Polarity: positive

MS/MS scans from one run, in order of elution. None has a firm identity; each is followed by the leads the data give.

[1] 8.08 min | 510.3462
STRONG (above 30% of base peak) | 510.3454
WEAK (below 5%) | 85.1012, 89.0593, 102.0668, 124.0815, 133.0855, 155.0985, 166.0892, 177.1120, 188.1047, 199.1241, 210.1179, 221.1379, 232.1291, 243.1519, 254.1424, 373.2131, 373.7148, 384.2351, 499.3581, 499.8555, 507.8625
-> Ion formula probably C25H54NO5P2+. A better scan would help confirm this.

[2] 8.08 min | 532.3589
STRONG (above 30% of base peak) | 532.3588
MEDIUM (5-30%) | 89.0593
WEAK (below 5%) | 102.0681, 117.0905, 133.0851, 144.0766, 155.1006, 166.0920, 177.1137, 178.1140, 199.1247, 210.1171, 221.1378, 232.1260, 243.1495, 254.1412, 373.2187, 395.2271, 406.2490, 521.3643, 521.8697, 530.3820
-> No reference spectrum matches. No formula scored well. Low-mass fragments fit 144.0766 C5H10N3O2+, 89.0593 C4H9O2+. Commonly read as 89.0593 (polyethylene glycol unit), though other structures fit.

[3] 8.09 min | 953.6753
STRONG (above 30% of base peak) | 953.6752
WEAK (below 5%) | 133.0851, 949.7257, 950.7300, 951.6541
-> Ion formula probably C48H98NaO16+. This ion alone may not settle the call.

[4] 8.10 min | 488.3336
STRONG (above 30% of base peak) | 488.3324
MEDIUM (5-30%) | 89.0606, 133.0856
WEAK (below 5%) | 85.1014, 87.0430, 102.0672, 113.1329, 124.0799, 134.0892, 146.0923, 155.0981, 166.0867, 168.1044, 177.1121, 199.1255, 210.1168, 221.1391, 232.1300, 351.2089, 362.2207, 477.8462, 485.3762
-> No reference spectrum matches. No formula scored well. Low-mass fragments fit 166.0867 C9H12NO2+, 146.0923 C5H12N3O2+, 133.0856 C6H13O3+, 113.1329 C8H17+, 85.1014 C6H13+. Commonly read as 133.0856 (polyethylene glycol unit), though other structures fit.

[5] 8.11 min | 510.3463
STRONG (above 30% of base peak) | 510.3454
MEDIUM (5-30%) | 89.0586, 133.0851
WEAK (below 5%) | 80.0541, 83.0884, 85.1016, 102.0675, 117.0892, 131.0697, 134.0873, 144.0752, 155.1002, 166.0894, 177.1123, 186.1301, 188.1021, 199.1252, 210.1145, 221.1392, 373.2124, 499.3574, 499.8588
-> Ion formula probably C25H54NO5P2+. A better scan would help confirm this.

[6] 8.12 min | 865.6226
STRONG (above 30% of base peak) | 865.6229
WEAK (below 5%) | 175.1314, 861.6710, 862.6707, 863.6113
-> Ion formula probably C44H90NaO14+. This ion alone may not settle the call.

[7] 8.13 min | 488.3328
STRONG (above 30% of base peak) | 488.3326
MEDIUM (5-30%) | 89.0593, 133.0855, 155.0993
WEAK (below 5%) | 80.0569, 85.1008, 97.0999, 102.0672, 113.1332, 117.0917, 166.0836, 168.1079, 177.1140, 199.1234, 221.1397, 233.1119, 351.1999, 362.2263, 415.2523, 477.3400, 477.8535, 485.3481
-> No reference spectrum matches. No formula scored well. Low-mass fragments fit 89.0593 C4H9O2+, 85.1008 C6H13+. Commonly read as 89.0593 (polyethylene glycol unit), though other structures fit.

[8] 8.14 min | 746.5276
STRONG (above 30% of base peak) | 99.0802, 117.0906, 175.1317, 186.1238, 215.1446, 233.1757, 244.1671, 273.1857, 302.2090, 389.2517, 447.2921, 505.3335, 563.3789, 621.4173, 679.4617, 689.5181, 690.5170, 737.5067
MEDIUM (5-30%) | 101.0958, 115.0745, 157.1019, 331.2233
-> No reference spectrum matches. No formula scored well. Low-mass fragments fit 117.0906 C6H13O2+, 101.0958 C6H13O+, 99.0802 C6H11O+.

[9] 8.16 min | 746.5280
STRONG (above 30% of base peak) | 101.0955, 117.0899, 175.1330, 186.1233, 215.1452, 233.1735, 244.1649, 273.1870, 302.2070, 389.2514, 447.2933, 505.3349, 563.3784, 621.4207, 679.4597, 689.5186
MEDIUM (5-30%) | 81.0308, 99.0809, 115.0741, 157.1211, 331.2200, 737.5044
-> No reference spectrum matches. No formula scored well. Low-mass fragments fit 99.0809 C6H11O+.

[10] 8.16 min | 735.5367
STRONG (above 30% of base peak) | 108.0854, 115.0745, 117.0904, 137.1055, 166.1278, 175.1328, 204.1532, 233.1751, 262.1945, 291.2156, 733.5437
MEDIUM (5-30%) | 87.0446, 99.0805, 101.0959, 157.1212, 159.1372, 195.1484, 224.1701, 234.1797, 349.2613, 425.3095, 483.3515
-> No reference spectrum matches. No formula scored well. Low-mass fragments fit 101.0959 C6H13O+, 99.0805 C6H11O+, 87.0446 C4H7O2+.

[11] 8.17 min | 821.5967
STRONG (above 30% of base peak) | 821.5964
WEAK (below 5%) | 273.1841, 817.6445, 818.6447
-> Ion formula probably C42H86NaO13+. This ion alone may not settle the call.

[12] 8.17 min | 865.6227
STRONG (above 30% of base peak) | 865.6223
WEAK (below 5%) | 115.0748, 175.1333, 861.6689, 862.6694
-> Ion formula probably C44H90NaO14+. This ion alone may not settle the call.

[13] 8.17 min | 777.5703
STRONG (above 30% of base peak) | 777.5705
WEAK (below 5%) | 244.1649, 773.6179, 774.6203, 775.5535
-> Ion formula probably C40H82NaO12+. This ion alone may not settle the call.

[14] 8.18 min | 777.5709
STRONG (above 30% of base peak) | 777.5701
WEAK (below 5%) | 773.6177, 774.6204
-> Ion formula probably C40H82NaO12+. This ion alone may not settle the call.

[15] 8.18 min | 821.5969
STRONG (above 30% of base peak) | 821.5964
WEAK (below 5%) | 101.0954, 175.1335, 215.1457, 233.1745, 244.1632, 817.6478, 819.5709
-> Ion formula probably C42H86NaO13+. This ion alone may not settle the call.

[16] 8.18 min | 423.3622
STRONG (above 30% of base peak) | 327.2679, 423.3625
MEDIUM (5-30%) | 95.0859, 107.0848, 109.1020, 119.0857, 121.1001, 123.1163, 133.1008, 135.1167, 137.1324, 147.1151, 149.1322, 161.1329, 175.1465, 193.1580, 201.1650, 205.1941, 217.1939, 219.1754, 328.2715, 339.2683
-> Likely formula C30H46O ([M+H]+, ion C30H47O+). (p = 0.84).
Fragment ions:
95.0859: C7H11+
107.0848: C8H11+
119.0857: C9H11+
121.1001: C9H13+
123.1163: C9H15+
133.1008: C10H13+
135.1167: C10H15+
137.1324: C10H17+
149.1322: C11H17+
161.1329: C12H17+
193.1580: C13H21O+
205.1941: C15H25+
217.1939: C16H25+
327.2679: C23H35O+
339.2683: C24H35O+
423.3625: C30H47O+ (precursor)

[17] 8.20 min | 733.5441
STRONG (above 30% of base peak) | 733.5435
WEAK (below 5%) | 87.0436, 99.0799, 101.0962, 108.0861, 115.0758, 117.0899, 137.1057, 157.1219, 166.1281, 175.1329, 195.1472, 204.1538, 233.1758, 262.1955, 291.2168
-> Likely formula C38H78O11 ([M+Na]+, ion C38H78NaO11+). Class: Organooxygen compounds. This ion alone may not settle the call. (p = 0.82).
Fragment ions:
87.0436: C4H7O2+
99.0799: C6H11O+
101.0962: C6H13O+
115.0758: C6H11O2+
117.0899: C6H13O2+
157.1219: C9H17O2+
175.1329: C9H19O3+
291.2168: C15H31O5+
733.5435: C38H78NaO11+ (precursor)

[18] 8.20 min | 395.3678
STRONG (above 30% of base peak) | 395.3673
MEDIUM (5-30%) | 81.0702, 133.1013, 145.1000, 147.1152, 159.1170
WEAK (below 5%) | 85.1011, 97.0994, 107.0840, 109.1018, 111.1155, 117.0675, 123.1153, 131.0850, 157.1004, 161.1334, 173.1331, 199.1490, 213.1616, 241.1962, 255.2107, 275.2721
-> Ion formula C29H47+; adduct and structure open. A better scan would help confirm this. (p = 0.95).
Fragment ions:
81.0702: C6H9+
85.1011: C6H13+
109.1018: C8H13+
131.0850: C10H11+
133.1013: C10H13+
145.1000: C11H13+
157.1004: C12H13+
159.1170: C12H15+
173.1331: C13H17+
255.2107: C19H27+
275.2721: C20H35+
395.3673: C29H47+ (precursor)

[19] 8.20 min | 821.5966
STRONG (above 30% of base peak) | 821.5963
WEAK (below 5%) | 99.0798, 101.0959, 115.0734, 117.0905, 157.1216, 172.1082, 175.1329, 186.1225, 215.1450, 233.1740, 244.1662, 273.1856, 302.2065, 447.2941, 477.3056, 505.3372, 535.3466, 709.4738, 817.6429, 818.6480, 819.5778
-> Ion formula probably C42H86NaO13+. This ion alone may not settle the call. (p = 0.80).
Fragment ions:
99.0798: C6H11O+
101.0959: C6H13O+
117.0905: C6H13O2+
157.1216: C9H17O2+
175.1329: C9H19O3+
233.1740: C12H25O4+
273.1856: C18H25O2+
535.3466: C25H52NaO10+
821.5963: C42H86NaO13+ (precursor)

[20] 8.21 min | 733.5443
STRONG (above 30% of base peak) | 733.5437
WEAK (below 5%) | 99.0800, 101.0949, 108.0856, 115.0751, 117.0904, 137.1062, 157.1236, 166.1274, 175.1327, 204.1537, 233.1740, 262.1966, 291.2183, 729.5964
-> Likely formula C38H78O11 ([M+Na]+, ion C38H78NaO11+). This ion alone may not settle the call. (p = 0.82).
Fragment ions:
99.0800: C6H11O+
101.0949: C6H13O+
115.0751: C6H11O2+
117.0904: C6H13O2+
175.1327: C9H19O3+
233.1740: C12H25O4+
733.5437: C38H78NaO11+ (precursor)

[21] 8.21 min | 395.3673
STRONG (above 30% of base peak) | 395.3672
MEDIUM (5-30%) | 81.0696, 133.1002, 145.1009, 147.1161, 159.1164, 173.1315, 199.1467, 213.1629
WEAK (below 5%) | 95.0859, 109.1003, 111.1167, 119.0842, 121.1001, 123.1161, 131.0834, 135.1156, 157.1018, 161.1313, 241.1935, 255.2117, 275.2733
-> Ion formula probably C29H47+. Class: Steroids and steroid derivatives. (p = 0.88).
Fragment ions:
81.0696: C6H9+
95.0859: C7H11+
109.1003: C8H13+
111.1167: C8H15+
121.1001: C9H13+
123.1161: C9H15+
133.1002: C10H13+
135.1156: C10H15+
145.1009: C11H13+
147.1161: C11H15+
157.1018: C12H13+
159.1164: C12H15+
161.1313: C12H17+
173.1315: C13H17+
213.1629: C16H21+
275.2733: C20H35+
395.3672: C29H47+ (precursor)
Candidates, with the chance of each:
Ikshusterol, CCC(CCC(C)C1CCC2C3C(O)C=C4CC(O)CCC4(C)C3CCC12C)C(C)C as [M+H-2H2O]+, p=0.19
Stigmast-4-ene-3,6-diol, CCC(CCC(C)C1CCC2C3CC(O)C4=CC(O)CCC4(C)C3CCC12C)C(C)C as [M+H-2H2O]+, p=0.04
CCC(CCC(C)C1CCC2C3C=CC4=CC=CCC4(C)C3CCC12C)C(C)C as [M+H]+, p=0.04
other, p=0.73

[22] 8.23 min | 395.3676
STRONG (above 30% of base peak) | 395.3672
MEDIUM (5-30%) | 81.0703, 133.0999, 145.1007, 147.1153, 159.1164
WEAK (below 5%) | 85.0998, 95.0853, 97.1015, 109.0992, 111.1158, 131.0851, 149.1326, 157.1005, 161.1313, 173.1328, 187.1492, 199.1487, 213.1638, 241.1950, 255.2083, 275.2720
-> Ion formula probably C29H47+. Class: Steroids and steroid derivatives. (p = 0.88).
Fragment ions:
81.0703: C6H9+
95.0853: C7H11+
97.1015: C7H13+
111.1158: C8H15+
131.0851: C10H11+
145.1007: C11H13+
149.1326: C11H17+
157.1005: C12H13+
159.1164: C12H15+
161.1313: C12H17+
173.1328: C13H17+
199.1487: C15H19+
213.1638: C16H21+
241.1950: C18H25+
275.2720: C20H35+
395.3672: C29H47+ (precursor)
Candidates, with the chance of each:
Ikshusterol, CCC(CCC(C)C1CCC2C3C(O)C=C4CC(O)CCC4(C)C3CCC12C)C(C)C as [M+H-2H2O]+, p=0.19
Stigmast-4-ene-3,6-diol, CCC(CCC(C)C1CCC2C3CC(O)C4=CC(O)CCC4(C)C3CCC12C)C(C)C as [M+H-2H2O]+, p=0.04
CCC(CCC(C)C1CCC2C3C=CC4=CC=CCC4(C)C3CCC12C)C(C)C as [M+H]+, p=0.04
other, p=0.73
